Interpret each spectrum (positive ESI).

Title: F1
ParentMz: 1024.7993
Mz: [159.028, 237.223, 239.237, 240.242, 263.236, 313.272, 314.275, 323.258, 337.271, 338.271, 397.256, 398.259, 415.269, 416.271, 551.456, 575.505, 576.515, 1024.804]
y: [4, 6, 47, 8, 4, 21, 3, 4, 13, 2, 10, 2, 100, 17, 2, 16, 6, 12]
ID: Tentatively CCCCCC=CCC=CCCCCCCCC(=O)OCC(COC1OC(C(=O)O)C(O)C(O)C1OC(=O)CCCCCCCCCCCCCCC)OC(=O)CCCCCCCCCCCCCCC or a related isomer (C59H106O12, [M+NH4]+). Likely class: Organooxygen compounds. Observed at 6.4 min. Energy setting: 20.
Annotated peaks: m/z 237.223 C16H29O+; m/z 239.237 C16H31O+; m/z 313.272 C19H37O3+; m/z 323.258 C20H35O3+; m/z 337.271 C21H37O3+; m/z 415.269 C22H39O7+; m/z 575.505 C37H67O4+; m/z 576.515 C33H70NO6+; m/z 1024.804 C59H110NO12+ precursor
Ranked candidates for C59H106O12 [M+NH4]+: CCCCCC=CCC=CCCCCCCCC(=O)OCC(COC1OC(C(=O)O)C(O)C(O)C1OC(=O)CCCCCCCCCCCCCCC)OC(=O)CCCCCCCCCCCCCCC 0.51; CCCCCC=CCC=CCCCCCCCC(=O)OC(COC(=O)CCCCCCCCCCCCCCC)COC1OC(C(=O)O)C(O)C(O)C1OC(=O)CCCCCCCCCCCCCCC (in silico) 0.03; other 0.46

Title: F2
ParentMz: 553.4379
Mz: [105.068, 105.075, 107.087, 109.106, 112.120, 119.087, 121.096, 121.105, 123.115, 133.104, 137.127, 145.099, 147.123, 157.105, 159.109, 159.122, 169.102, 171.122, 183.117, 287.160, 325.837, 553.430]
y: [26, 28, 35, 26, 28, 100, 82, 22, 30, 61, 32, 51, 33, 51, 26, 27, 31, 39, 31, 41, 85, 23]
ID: Best ion formula, uncertain: C40H57O+. This scan alone may not settle the call. Much of the strong signal is not assigned to this ion. Observed at 6.5 min. Energy setting: 20.

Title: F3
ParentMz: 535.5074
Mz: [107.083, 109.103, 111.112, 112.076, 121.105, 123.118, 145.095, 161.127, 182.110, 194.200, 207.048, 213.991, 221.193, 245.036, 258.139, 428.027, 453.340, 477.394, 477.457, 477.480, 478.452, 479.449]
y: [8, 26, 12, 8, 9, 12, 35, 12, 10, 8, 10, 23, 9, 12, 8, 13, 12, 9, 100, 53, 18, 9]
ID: Small ions: 123.118 C9H15+, 109.103 C8H13+. Observed at 6.7 min. Energy setting: 20.

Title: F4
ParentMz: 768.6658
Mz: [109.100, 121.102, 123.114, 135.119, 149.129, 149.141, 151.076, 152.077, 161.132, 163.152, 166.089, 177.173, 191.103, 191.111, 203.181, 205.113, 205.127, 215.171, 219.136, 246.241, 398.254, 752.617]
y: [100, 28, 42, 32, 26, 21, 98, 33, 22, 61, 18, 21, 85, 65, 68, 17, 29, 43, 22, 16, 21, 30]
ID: Composition C53H86NO2+; not identified further. This scan alone may not settle the call. Much of the strong signal is not assigned to this ion. Observed at 7.1 min. Energy setting: 20.

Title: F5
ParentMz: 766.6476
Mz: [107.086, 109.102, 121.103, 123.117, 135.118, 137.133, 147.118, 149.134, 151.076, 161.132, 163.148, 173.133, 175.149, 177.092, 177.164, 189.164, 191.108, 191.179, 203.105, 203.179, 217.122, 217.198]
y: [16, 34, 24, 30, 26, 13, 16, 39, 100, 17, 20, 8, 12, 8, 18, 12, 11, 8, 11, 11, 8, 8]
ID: C53H84NO2+; most likely C53H80O2 as [M+NH4]+. No structure assigned. Observed at 7.8 min. Energy setting: 20.
Annotated peaks: m/z 107.086 C8H11+; m/z 109.102 C8H13+; m/z 121.103 C9H13+; m/z 123.117 C9H15+; m/z 135.118 C10H15+; m/z 137.133 C10H17+; m/z 147.118 C11H15+; m/z 149.134 C11H17+; m/z 151.076 C9H11O2+; m/z 161.132 C12H17+; m/z 163.148 C12H19+; m/z 173.133 C13H17+; m/z 175.149 C13H19+; m/z 177.092 C11H13O2+; m/z 177.164 C13H21+; m/z 189.164 C14H21+; m/z 191.108 C12H15O2+; m/z 191.179 C14H23+; m/z 203.105 C13H15O2+; m/z 203.179 C15H23+; m/z 217.122 C14H17O2+
Ranked candidates for C53H80O2 [M+NH4]+: Plastoquinone, CC(C)=CCCC(C)=CCCC(C)=CCCC(C)=CCCC(C)=CCCC(C)=CCCC(C)=CCCC(C)=CCCC(C)=CCC1=CC(=O)C(C)=C(C)C1=O 0.46; CC(C)=CCCC(C)=CCCC(C)=CCCC(C)=CCCC(C)=CCCC=C(C)CCC(C)=CCCC(C)=CCCC(C)=CCC1=CC(=O)C(C)=C(C)C1=O 0.04; other 0.50

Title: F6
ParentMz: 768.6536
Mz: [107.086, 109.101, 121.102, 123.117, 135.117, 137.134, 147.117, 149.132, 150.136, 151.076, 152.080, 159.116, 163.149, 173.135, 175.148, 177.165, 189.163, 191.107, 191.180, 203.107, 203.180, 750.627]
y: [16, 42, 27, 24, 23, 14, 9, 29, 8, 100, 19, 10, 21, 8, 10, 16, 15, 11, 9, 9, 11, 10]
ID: Best ion formula, uncertain: C53H84NO2+. What was isolated is the M+2 isotope of that ion. Observed at 7.8 min. Energy setting: 20.

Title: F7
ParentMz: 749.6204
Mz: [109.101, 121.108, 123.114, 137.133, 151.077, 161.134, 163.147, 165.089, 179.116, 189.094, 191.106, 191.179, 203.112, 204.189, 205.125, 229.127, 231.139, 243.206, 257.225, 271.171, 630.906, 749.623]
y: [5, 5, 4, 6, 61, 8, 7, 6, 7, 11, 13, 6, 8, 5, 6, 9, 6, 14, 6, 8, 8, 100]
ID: Best ion formula, uncertain: C53H81O2+. This scan alone may not settle the call. Observed at 7.8 min. Energy setting: 20.

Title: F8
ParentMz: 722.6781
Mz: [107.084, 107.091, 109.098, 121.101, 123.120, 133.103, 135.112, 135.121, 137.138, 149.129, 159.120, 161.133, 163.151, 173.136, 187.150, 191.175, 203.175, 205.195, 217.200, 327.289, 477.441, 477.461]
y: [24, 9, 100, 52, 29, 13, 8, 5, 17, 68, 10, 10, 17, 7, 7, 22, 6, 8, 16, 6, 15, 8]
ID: Best ion formula, uncertain: C49H88NO2+. Much of the strong signal is not assigned to this ion. Observed at 8.3 min. Energy setting: 20.

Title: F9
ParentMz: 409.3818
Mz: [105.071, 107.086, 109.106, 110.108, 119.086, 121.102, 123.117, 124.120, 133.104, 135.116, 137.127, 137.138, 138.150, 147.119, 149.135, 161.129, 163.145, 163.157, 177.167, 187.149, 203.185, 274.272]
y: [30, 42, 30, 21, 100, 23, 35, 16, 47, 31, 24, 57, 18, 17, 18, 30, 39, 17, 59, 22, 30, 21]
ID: Best ion formula, uncertain: C30H49+. Much of the strong signal is not assigned to this ion. Observed at 8.8 min. Energy setting: 20.

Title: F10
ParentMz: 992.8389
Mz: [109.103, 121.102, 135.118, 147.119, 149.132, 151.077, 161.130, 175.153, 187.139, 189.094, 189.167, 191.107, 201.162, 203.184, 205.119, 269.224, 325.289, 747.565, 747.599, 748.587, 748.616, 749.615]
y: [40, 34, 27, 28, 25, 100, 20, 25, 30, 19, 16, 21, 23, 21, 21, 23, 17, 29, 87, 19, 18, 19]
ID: Small ions: 135.118 C10H15+, 121.102 C9H13+. Observed at 9.2 min. Energy setting: 20.

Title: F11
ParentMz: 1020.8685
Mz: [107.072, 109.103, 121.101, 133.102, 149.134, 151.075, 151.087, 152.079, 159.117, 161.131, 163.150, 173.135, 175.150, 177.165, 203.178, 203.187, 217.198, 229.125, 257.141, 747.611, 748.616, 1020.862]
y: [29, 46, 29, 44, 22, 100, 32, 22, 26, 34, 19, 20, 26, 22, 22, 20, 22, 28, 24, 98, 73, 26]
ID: Small ions: 163.150 C12H19+, 149.134 C11H17+, 109.103 C8H13+. Observed at 9.7 min. Energy setting: 20.

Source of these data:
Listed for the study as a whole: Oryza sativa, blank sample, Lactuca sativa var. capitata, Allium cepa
Acquired on: Waters Xevo G2 Q-Tof
Sample metadata: organism: Lactuca sativa var. crispa; tissue: leaf, stem; growth med: soil (promix and vermiculite); cultivar: Summer ruge
Dataset: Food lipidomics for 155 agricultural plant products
